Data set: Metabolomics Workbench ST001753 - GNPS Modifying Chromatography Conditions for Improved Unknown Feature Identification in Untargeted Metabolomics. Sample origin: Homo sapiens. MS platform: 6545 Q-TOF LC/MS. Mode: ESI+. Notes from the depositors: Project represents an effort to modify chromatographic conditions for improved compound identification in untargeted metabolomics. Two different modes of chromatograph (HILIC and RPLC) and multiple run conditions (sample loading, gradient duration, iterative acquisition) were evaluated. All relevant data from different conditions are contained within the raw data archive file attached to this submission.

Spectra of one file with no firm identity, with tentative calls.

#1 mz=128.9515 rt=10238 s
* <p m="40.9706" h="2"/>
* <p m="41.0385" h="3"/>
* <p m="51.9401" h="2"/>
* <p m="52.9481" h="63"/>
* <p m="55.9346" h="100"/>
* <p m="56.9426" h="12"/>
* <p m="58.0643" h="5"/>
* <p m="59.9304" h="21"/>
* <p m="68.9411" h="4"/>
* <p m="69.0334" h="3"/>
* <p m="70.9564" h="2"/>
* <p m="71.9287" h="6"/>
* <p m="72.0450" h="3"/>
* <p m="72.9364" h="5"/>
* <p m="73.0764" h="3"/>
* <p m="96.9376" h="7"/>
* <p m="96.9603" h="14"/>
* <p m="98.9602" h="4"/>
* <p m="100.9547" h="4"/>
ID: Reads as inorganic or metal-containing ion.

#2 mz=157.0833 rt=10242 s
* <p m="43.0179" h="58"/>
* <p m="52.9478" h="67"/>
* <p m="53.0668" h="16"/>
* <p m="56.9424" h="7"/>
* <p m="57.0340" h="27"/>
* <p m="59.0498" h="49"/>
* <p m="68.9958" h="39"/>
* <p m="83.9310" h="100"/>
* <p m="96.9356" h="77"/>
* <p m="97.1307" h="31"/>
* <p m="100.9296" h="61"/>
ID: No confident match or formula.

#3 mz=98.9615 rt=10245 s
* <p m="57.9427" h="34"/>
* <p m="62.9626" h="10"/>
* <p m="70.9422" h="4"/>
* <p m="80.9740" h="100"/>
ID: Reads as inorganic or metal-containing ion.

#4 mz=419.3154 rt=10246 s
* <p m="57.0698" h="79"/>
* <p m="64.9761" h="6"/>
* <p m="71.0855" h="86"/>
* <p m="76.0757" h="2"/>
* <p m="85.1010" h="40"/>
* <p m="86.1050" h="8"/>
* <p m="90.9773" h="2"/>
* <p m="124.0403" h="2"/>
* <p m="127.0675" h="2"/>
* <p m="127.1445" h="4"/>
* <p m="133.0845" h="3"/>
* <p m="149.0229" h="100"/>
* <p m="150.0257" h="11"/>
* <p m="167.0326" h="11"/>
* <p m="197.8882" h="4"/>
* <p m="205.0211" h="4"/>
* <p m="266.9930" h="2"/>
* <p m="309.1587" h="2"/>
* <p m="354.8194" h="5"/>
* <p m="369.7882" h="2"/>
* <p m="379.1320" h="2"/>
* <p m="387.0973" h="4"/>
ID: Ranked ion formulas (unconfirmed): C26H43O4+ (51% of fragment height). Under C26H43O4+: assigned ions: 167.0326 C8H7O4+, 149.0229 C8H5O3+, 85.1010 C6H13+, 71.0855 C5H11+, 57.0698 C4H9+. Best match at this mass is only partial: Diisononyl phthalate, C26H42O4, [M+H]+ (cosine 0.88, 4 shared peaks).

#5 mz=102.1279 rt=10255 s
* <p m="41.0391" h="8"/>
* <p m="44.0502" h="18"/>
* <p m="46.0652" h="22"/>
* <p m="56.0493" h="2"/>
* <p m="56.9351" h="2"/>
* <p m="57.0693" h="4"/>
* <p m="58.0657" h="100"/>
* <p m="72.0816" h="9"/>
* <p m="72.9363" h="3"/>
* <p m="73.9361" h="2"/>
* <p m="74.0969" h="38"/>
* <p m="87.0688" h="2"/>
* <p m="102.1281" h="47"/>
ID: Likely Triethylamine, CCN(CC)CC (C6H15N, [M+H]+). Class: Organonitrogen compounds.
Possible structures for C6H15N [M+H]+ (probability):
- Triethylamine, CCN(CC)CC 0.80
- other 0.20
Fragment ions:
- m/z 102.1281 precursor
- m/z 74.0969 C4H12N+ (C2H4 lost)
- m/z 58.0657 C3H8N+ (C3H8 lost)
- m/z 46.0652 C2H8N+ (C4H8 lost)
- m/z 44.0502 C2H6N+ (C4H10 lost)
- m/z 41.0391 C3H5+ (C3H11N lost)

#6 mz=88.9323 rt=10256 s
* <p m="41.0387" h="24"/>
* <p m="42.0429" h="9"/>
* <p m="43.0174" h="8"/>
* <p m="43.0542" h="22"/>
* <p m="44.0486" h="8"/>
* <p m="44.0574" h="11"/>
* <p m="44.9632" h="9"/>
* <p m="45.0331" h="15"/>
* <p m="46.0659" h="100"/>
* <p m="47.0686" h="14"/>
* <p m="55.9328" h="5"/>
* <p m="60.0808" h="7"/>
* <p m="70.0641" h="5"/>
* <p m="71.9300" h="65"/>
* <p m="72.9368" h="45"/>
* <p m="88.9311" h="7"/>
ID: Likely iron adduct ion: FeHO2+.

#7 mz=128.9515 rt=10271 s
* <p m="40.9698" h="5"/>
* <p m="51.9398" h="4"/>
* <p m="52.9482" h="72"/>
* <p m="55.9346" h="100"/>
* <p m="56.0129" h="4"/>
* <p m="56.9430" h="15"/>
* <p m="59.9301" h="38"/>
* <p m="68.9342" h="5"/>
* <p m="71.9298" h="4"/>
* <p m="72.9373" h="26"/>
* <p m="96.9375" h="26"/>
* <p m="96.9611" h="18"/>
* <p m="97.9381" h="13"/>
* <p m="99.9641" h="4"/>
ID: Reads as inorganic or metal-containing ion.

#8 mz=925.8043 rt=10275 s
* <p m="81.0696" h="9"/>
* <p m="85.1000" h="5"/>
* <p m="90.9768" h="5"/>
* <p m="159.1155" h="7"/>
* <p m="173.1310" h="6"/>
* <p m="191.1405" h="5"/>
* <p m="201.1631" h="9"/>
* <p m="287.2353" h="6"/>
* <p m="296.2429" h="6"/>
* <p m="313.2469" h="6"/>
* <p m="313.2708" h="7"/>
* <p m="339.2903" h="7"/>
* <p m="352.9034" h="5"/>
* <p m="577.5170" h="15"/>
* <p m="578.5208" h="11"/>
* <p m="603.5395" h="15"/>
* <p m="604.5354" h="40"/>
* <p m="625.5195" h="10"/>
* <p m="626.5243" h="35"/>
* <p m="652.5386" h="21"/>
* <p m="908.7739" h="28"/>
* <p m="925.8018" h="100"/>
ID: Neutral losses: NH3 to 908.7739. By mass alone: 81.0696 C6H9+.

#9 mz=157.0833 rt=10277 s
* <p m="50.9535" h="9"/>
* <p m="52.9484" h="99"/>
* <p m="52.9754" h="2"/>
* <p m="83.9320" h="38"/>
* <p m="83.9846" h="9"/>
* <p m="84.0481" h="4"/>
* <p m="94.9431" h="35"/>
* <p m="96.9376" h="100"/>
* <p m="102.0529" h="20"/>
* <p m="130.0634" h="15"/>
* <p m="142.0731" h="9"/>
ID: Reads as inorganic or metal-containing ion.

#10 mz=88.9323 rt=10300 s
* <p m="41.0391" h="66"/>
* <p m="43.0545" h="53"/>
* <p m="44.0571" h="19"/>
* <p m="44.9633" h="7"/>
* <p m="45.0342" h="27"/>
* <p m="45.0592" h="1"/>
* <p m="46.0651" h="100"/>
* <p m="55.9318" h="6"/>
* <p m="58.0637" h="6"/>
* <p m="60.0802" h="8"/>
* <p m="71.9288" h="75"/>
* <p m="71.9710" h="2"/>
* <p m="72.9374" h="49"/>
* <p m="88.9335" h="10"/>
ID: Likely iron adduct ion: FeHO2+.

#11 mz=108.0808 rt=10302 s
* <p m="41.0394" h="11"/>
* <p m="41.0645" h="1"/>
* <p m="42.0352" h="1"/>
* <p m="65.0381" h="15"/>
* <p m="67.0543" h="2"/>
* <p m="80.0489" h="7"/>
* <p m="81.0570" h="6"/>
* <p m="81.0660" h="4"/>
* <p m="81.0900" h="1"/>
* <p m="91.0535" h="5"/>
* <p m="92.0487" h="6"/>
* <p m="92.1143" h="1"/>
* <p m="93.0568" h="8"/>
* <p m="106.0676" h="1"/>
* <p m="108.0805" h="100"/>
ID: Tentatively 2,6-Dimethylpyridine, Cc1cccc(C)n1 (C7H9N, [M+H]+).
Possible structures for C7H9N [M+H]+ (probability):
- 2,6-Dimethylpyridine, Cc1cccc(C)n1 0.57
- 2,4-Lutidine, Cc1ccnc(C)c1 0.16
- 2,5-dimethylpyridine, Cc1ccc(C)nc1 0.03
- other 0.24
Fragment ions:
- m/z 108.0805 precursor
- m/z 93.0568 C6H7N+•
- m/z 92.0487 C6H6N+ (CH4 lost)
- m/z 91.0535 C7H7+ (NH3 lost)
- m/z 80.0489 C5H6N+ (C2H4 lost)
- m/z 67.0543 C5H7+ (C2H3N lost)
- m/z 65.0381 C5H5+ (C2H5N lost)
- m/z 41.0394 C3H5+ (C4H5N lost)

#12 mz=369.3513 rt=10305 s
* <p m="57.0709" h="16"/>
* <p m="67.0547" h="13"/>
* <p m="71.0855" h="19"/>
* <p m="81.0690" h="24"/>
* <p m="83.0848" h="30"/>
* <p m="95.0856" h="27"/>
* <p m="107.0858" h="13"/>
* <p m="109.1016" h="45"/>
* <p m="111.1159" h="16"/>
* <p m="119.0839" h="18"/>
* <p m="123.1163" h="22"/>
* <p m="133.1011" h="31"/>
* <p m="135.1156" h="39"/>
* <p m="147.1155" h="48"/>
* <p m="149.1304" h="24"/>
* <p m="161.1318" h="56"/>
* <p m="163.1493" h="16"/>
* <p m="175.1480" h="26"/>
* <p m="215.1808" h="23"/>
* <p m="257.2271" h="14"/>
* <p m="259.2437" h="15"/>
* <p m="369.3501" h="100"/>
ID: Tentatively Cholesterol, CC(C)CCCC(C)C1CCC2C3CC=C4CC(O)CCC4(C)C3CCC12C (C27H46O, [M+H-H2O]+).
Possible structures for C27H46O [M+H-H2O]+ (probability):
- Cholesterol, CC(C)CCCC(C)C1CCC2C3CC=C4CC(O)CCC4(C)C3CCC12C 0.59
- other 0.41
Fragment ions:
- m/z 369.3501 precursor
- m/z 257.2271 C19H29+ (C8H16 lost)
- m/z 175.1480 C13H19+ (C14H26 lost)
- m/z 161.1318 C12H17+
- m/z 147.1155 C11H15+
- m/z 135.1156 C10H15+
- m/z 133.1011 C10H13+
- m/z 123.1163 C9H15+
- m/z 111.1159 C8H15+
- m/z 109.1016 C8H13+
- m/z 107.0858 C8H11+
- m/z 95.0856 C7H11+
- m/z 83.0848 C6H11+
- m/z 81.0690 C6H9+
- m/z 71.0855 C5H11+
- m/z 67.0547 C5H7+

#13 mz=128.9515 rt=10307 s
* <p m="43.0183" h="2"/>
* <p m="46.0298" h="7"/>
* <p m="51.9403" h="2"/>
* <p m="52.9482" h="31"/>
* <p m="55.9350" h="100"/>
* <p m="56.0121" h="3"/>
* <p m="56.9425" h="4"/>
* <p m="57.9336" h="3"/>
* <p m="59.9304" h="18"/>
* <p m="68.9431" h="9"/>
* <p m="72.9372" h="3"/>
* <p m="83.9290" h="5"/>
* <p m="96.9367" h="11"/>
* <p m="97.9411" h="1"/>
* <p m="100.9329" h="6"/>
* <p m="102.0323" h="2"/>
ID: Reads as inorganic or metal-containing ion.

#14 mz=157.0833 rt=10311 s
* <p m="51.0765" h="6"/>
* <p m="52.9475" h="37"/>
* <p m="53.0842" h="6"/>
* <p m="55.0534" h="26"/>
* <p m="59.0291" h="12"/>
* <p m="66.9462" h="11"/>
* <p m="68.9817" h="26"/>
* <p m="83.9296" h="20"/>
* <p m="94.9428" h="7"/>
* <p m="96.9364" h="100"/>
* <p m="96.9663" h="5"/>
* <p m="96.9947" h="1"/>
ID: Reads as inorganic or metal-containing ion.

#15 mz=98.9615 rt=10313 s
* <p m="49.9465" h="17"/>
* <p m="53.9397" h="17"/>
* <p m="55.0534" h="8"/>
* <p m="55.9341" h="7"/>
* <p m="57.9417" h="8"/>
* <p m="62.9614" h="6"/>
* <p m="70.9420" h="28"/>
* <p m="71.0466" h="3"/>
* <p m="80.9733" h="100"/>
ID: Reads as inorganic or metal-containing ion.

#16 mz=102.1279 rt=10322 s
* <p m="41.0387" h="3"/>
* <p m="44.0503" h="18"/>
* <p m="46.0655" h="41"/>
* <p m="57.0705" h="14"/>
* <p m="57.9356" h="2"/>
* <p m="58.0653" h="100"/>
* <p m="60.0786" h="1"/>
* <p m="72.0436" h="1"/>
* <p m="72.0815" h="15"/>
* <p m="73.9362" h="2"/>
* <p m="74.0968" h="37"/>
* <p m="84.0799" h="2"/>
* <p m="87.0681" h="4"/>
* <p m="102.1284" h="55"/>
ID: Likely Triethylamine, CCN(CC)CC (C6H15N, [M+H]+). Class: Organonitrogen compounds.
Possible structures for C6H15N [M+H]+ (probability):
- Triethylamine, CCN(CC)CC 0.80
- other 0.20
Fragment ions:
- m/z 102.1284 precursor
- m/z 74.0968 C4H12N+ (C2H4 lost)
- m/z 72.0815 C4H10N+ (C2H6 lost)
- m/z 58.0653 C3H8N+ (C3H8 lost)
- m/z 57.0705 C4H9+ (C2H7N lost)
- m/z 46.0655 C2H8N+ (C4H8 lost)
- m/z 44.0503 C2H6N+ (C4H10 lost)

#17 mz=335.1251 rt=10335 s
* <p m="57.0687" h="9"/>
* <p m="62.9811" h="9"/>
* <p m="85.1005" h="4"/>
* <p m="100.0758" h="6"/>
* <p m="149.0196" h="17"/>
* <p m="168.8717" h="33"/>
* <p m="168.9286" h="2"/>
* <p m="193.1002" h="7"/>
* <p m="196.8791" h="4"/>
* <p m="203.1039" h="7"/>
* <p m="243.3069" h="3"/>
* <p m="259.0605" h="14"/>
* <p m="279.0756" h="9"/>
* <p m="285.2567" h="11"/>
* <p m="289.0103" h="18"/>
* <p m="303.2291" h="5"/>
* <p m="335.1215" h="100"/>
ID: By mass alone: 100.0758 C5H10NO+, 85.1005 C6H13+.

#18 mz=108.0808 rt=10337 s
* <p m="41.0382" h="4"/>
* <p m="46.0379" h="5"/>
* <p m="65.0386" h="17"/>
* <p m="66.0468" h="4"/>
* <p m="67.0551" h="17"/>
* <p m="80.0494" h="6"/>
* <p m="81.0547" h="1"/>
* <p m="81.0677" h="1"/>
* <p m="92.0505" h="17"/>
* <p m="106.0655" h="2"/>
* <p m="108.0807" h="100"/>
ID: Ion formula probably C7H10N+. The call may need more than this one scan.

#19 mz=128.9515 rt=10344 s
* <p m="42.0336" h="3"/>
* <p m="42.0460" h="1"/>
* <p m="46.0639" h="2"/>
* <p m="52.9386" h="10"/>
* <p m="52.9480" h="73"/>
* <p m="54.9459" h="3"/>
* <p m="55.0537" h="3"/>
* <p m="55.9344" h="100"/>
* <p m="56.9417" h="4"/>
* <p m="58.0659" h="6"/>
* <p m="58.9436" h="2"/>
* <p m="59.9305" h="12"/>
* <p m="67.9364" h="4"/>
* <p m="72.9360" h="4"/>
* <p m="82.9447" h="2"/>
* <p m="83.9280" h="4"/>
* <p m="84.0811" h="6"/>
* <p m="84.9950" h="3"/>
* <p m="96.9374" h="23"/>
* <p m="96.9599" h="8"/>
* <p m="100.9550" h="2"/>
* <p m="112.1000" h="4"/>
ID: Reads as inorganic or metal-containing ion.

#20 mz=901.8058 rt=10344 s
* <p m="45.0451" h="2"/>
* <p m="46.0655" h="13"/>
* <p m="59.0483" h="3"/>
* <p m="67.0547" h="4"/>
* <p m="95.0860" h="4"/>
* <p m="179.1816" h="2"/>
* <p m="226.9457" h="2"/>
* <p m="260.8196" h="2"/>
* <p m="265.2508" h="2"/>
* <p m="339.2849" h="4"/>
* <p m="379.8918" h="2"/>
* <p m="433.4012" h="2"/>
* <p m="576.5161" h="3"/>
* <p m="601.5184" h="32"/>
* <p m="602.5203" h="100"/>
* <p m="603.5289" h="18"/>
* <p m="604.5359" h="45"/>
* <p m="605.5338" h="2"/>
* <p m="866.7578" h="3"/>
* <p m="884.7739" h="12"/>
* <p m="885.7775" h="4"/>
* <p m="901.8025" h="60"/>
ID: Neutral losses: NH3 to 884.7739. By mass alone: 46.0655 C2H8N+.

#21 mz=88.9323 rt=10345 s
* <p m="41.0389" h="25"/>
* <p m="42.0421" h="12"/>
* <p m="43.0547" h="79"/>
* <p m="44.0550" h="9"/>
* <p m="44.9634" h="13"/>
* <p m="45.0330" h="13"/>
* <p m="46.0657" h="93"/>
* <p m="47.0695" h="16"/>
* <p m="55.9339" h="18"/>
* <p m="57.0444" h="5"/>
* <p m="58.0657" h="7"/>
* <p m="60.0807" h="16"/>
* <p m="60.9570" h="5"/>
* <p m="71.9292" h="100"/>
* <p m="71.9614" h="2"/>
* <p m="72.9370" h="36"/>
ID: Likely iron adduct ion: FeHO2+.

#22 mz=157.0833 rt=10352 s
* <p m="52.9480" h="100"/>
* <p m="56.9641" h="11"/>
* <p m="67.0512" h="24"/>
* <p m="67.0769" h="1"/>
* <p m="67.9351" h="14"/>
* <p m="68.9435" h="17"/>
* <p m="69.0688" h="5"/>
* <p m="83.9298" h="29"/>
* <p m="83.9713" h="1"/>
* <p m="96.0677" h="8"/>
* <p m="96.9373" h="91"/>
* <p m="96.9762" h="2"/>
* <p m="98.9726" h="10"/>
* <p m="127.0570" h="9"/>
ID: Reads as inorganic or metal-containing ion.
